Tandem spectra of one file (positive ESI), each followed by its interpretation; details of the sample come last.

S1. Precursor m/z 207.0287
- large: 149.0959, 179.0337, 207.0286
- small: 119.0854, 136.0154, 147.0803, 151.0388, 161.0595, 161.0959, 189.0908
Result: Mass differences fit CO to 179.0337. Fragments: 179.0337 C9H7O4+, 151.0388 C8H7O3+. Ion C10H7O5+, likely [M+H]+ of C10H6O5; structure open. tR 2.5 min.

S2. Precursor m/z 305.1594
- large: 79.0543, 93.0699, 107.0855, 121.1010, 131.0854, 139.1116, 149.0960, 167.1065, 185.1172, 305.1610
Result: Main product ions: 167.1065 C10H15O2+, 149.0960 C10H13O+, 93.0699 C7H9+. Ion C14H25O7+, likely [M+H]+ of C14H24O7; structure open. Estimated probability 0.81. tR 2.6 min.

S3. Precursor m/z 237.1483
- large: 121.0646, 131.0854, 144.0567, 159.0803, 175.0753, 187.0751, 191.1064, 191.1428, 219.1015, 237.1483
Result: Mass differences fit CH2O2 to 191.1428, C2H6O to 191.1064. Fragments: 191.1428 C13H19O+, 159.0803 C11H11O+, 131.0854 C10H11+, 121.0646 C8H9O+. Ion formula C14H21O3+; adduct and structure open. Estimated probability 0.94. tR 2.7 min.

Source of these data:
Organism listed for the study: Homo sapiens
Mass spectrometer: Q Exactive
Preparation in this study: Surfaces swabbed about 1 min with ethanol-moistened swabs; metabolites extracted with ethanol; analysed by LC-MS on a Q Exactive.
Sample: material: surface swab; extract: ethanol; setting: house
Data set: Homechem LCMS data
Keywords: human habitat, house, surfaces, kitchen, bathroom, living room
